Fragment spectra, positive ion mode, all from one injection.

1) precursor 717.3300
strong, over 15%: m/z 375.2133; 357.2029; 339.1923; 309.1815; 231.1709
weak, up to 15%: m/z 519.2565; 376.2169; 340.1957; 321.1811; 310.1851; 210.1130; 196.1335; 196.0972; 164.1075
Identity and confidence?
Ranked ion formulas (unconfirmed): C29H53N2O18+ 0.30. Retention 39 s.

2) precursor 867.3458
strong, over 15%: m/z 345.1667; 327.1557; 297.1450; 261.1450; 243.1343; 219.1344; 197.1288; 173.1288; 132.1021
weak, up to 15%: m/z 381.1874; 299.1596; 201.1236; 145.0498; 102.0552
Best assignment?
Low-mass fragments fit 173.1288 C8H17N2O2+, 145.0498 C6H9O4+, 132.1021 C6H14NO2+, 102.0552 C4H8NO2+. Retention 50 s.

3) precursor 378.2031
strong, over 15%: m/z 235.1446 [C13H19N2O2+]; 136.0760 [C8H10NO+]; 116.0708 [C5H10NO2+]
weak, up to 15%: m/z 361.1021; 279.1347 [C14H19N2O4+]; 263.1395 [C14H19N2O3+]; 236.1482; 212.0923; 205.0826; 201.1236; 166.0538; 137.0792; 129.1024; 117.0741
Best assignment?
Tentatively Tyr-Val-Pro, CC(C)C(NC(=O)C(N)Cc1ccc(O)cc1)C(=O)N1CCCC1C(=O)O or a related isomer (C19H27N3O5, [M+H]+). Likely class: Carboxylic acids and derivatives. Estimated probability 0.69. Retention 85 s.
Structure candidates for C19H27N3O5 [M+H]+, most likely first: Tyr-Val-Pro, CC(C)C(NC(=O)C(N)Cc1ccc(O)cc1)C(=O)N1CCCC1C(=O)O: 0.69 | Val-Tyr-Pro, CC(C)C(N)C(=O)NC(Cc1ccc(O)cc1)C(=O)N1CCCC1C(=O)O: 0.12 | not listed: 0.19

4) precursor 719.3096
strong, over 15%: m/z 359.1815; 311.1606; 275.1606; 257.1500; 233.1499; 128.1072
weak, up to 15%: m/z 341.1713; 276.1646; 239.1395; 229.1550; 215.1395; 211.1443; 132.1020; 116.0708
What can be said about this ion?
Low-mass fragments fit 132.1020 C6H14NO2+, 128.1072 C7H14NO+, 116.0708 C5H10NO2+. Ranked ion formulas (unconfirmed): C28H51N2O19+ 0.24. Retention 85 s.

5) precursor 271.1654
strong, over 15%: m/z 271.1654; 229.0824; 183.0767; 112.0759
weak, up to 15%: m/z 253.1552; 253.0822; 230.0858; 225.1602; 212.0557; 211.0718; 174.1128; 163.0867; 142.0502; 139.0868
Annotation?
Ion C13H23N2O4+, likely [M+H]+ of C13H22N2O4; structure open. Retention 92 s.

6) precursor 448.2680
strong, over 15%: m/z 448.2663 [C20H38N3O8+ (precursor)]; 256.1548 [C13H22NO4+]; 189.0761 [C8H13O5+]; 147.1131 [C6H15N2O2+]; 130.0865 [C6H12NO2+]; 129.1025 [C6H13N2O+]
weak, up to 15%: m/z 430.2557 [C20H36N3O7+]; 356.2189 [C17H30N3O5+]; 302.1606 [C14H24NO6+]; 274.1656 [C13H24NO5+]; 256.1186 [C12H18NO5+]; 229.1188 [C10H17N2O4+]; 182.1179 [C10H16NO2+]; 116.0709 [C5H10NO2+]
What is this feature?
Tentative composition C20H38N3O8+. Estimated probability 0.62. Retention 114 s.

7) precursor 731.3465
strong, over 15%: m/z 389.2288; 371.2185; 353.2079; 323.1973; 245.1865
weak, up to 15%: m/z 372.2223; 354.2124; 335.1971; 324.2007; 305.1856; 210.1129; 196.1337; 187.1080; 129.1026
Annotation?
Low-mass fragments fit 129.1026 C6H13N2O+. Ranked ion formulas (unconfirmed): C30H55N2O18+ 0.10. Retention 119 s.

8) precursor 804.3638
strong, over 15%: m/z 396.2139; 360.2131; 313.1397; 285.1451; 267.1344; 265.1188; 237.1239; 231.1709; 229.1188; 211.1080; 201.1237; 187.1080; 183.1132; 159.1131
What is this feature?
Low-mass fragments fit 159.1131 C7H15N2O2+. Retention 124 s.

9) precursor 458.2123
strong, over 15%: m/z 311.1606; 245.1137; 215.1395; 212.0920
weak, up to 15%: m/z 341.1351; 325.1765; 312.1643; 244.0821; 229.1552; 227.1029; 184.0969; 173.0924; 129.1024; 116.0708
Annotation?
Low-mass fragments fit 173.0924 C7H13N2O3+, 129.1024 C6H13N2O+, 116.0708 C5H10NO2+. Retention 133 s.

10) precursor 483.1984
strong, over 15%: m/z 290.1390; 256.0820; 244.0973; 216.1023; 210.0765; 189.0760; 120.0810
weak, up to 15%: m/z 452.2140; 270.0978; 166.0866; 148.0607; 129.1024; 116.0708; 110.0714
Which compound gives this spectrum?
Low-mass fragments fit 166.0866 C9H12NO2+, 148.0607 C5H10NO4+, 129.1024 C6H13N2O+, 116.0708 C5H10NO2+, 110.0714 C5H8N3+. Ranked ion formulas (unconfirmed): C22H31N2O10+ 0.19. Retention 178 s.

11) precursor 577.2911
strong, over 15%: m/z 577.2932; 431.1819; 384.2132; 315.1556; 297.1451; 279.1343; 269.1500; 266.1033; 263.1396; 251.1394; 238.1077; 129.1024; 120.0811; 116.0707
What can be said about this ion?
Low-mass fragments fit 129.1024 C6H13N2O+, 116.0707 C5H10NO2+. Retention 183 s.

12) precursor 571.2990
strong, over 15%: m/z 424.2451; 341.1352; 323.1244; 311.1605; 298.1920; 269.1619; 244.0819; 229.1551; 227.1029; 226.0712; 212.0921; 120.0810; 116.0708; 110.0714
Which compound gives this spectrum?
Low-mass fragments fit 116.0708 C5H10NO2+, 110.0714 C5H8N3+. Retention 201 s.

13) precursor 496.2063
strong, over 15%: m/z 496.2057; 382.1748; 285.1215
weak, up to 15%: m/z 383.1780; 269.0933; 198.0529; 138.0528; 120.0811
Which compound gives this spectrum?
Ranked ion formulas (unconfirmed): C24H31N3NaO7+ 0.09. Retention 227 s.

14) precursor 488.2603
strong, over 15%: m/z 426.2716; 244.0818 [C10H14NO6+]; 243.1344 [C11H19N2O4+]; 228.1235 [C11H18NO4+]; 212.0921 [C10H14NO4+]; 200.1284 [C10H18NO3+]; 197.1288 [C10H17N2O2+]; 102.0551 [C4H8NO2+]
weak, up to 15%: m/z 408.2614; 311.1609 [C15H23N2O5+]; 261.1448 [C11H21N2O5+]; 182.1178 [C10H16NO2+]; 132.1022 [C6H14NO2+]; 116.0709 [C5H10NO2+]
Annotation?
Ion C22H38N3O9+, likely [M+H]+ of C22H37N3O9; structure open. This scan alone may not settle the call. Estimated probability 0.82. Retention 231 s.

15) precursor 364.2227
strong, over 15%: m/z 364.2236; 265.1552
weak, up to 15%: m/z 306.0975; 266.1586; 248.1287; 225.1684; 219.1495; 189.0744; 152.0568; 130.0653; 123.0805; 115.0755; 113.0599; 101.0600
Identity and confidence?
Ranked ion formulas (unconfirmed): C19H30N3O4+ 0.84. Top candidate: [M+H]+ of C19H29N3O4. Under C19H30N3O4+: fragments: 265.1552 C14H21N2O3+, 248.1287 C14H18NO3+, 113.0599 C6H9O2+, 101.0600 C5H9O2+. Retention 260 s.

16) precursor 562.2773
strong, over 15%: m/z 431.1824 [C22H27N2O7+]; 397.1988 [C19H29N2O7+]; 351.1927 [C18H27N2O5+]; 332.1137 [C17H18NO6+]; 304.1186 [C16H18NO5+]; 284.1136 [C13H18NO6+]; 282.1342 [C14H20NO5+]; 270.1128 [C16H16NO3+]; 266.1029 [C13H16NO5+]; 263.1395 [C14H19N2O3+]; 254.1393 [C13H20NO4+]; 238.1078 [C12H16NO4+]; 236.1285 [C13H18NO3+]; 229.1552 [C11H21N2O3+]
Identity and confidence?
Tentative composition C28H40N3O9+. Estimated probability 0.53. Retention 262 s.

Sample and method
Sample origin: Streptomyces mirabilis
Acquired on: Q Exactive
Method: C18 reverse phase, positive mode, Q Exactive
Medium: R2A
Extract: methanol-water (1:1)
Strain: Streptomyces mirabilis
Material: culture supernatant
Project: Populus trees 153 microbial isolates
Accession: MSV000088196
